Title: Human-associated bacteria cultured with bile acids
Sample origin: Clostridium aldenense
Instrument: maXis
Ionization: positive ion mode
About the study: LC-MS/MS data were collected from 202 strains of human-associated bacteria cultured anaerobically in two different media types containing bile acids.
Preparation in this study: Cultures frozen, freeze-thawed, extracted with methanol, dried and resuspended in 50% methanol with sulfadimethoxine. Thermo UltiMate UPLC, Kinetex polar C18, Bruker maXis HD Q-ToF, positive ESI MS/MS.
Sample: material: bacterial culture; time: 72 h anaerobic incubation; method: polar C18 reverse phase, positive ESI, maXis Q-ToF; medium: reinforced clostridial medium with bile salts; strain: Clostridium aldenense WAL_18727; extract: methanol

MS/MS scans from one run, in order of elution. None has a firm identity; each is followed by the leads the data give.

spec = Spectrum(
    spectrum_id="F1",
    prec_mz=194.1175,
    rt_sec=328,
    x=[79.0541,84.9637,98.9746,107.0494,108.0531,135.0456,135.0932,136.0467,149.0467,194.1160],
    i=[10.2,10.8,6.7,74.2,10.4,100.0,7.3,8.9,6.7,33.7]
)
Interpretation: Composition C11H16NO2+; not identified further. A better scan would help confirm this. Some main peaks are unassigned, so the spectrum may be mixed.

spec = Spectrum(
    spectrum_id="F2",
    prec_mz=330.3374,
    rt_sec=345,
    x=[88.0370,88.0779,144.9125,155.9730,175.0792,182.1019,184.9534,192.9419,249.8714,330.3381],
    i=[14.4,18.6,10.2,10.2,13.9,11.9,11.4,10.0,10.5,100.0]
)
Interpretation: Ion formula probably C20H44NO2+. A better scan would help confirm this. Some main peaks are unassigned, so the spectrum may be mixed.

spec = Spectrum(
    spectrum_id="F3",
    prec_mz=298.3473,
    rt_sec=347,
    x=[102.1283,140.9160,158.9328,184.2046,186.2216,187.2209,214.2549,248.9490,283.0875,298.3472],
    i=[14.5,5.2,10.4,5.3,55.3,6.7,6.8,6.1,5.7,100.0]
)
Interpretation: Composition C20H44N+; not identified further. A better scan would help confirm this. Estimated probability 0.96.
Peak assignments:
102.1283 C6H16N+
186.2216 C12H28N+
298.3472 C20H44N+ precursor

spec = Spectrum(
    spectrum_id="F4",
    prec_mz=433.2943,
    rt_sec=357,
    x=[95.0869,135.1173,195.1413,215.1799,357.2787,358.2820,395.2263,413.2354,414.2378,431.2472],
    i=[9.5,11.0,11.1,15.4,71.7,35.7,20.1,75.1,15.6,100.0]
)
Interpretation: Ion formula probably C24H42NaO5+. Another ion of the same compound would help confirm this. Some main peaks are unassigned, so the spectrum may be mixed.

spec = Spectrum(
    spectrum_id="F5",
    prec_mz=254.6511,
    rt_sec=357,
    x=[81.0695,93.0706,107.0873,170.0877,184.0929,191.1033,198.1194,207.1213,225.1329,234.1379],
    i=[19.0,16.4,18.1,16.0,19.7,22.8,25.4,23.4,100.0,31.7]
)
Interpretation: Unknown.

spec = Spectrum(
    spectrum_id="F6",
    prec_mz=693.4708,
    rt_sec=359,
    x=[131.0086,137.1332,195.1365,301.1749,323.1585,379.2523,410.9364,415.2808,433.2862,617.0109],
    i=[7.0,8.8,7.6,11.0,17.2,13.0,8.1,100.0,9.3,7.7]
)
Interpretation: Ion formula probably C41H66NaO7+. Another ion of the same compound would help confirm this. Estimated probability 0.77.
Peak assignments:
137.1332 C10H17+
195.1365 C10H20NaO2+
415.2808 C24H40NaO4+

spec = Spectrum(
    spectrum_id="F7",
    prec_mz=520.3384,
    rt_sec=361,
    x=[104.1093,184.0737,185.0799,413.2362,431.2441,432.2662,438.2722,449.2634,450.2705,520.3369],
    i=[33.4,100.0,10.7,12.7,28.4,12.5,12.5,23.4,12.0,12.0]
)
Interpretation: Probably LPC 18:2, C26H50NO7P, as [M+H]+. Estimated probability 0.74.
Peak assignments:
184.0737 C5H15NO4P+
431.2441 C21H38NO6P+•
432.2662 C25H39NO3P+ (CH12O4 lost)
520.3369 C26H51NO7P+ precursor

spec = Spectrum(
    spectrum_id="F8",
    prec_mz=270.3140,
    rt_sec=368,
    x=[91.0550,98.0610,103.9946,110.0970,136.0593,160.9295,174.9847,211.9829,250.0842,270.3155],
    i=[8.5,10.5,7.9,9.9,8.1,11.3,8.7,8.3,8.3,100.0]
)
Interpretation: Composition C18H40N+; not identified further. A better scan would help confirm this.

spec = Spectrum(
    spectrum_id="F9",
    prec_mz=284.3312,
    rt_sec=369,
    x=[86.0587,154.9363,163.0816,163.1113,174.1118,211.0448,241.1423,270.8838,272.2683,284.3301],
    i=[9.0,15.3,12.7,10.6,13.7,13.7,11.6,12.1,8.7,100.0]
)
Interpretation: Ion formula probably C19H42N+. A better scan would help confirm this.

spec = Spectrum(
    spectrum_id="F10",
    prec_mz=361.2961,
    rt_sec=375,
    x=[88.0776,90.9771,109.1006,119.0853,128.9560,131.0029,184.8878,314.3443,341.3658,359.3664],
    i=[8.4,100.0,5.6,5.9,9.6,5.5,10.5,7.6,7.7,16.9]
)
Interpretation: Low-mass fragments fit 119.0853 C9H11+, 109.1006 C8H13+.

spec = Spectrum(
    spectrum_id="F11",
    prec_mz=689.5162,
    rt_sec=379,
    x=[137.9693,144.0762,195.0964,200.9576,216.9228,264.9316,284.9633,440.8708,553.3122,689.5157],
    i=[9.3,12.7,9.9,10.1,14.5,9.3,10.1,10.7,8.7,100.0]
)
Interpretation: Reads as inorganic or metal-containing ion. Estimated probability 0.65.

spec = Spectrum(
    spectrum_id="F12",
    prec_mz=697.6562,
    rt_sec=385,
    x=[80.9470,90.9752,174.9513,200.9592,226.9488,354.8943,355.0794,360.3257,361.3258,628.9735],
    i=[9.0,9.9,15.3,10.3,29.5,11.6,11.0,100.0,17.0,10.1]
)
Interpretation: Ion formula probably C44H86N2NaO2+. A better scan would help confirm this. Some main peaks are unassigned, so the spectrum may be mixed.

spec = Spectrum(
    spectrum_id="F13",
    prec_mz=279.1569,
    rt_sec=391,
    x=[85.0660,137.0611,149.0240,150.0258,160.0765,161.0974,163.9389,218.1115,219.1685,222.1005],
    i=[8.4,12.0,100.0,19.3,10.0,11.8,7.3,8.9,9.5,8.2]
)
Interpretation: Ion formula probably C14H24NaO4+.

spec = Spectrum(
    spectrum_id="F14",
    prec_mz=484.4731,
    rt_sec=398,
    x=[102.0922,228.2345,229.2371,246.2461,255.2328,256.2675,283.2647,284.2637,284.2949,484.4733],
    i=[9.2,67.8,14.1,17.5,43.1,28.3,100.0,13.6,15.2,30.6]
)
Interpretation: Tentatively the lipid Cer 30:0;O2 (C30H61NO3, [M+H]+). A better scan would help confirm this. Estimated probability 0.54.
Peak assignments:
102.0922 C5H12NO+
255.2328 C16H31O2+
283.2647 C18H35O2+
284.2949 C18H38NO+
484.4733 C30H62NO3+ precursor

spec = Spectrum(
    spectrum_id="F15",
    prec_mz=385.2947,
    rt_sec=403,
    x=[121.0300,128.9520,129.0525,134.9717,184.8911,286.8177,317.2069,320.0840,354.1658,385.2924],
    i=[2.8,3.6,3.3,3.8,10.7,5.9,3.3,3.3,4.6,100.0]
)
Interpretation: Reads as siloxane background ion. A better scan would help confirm this. Estimated probability 0.81.
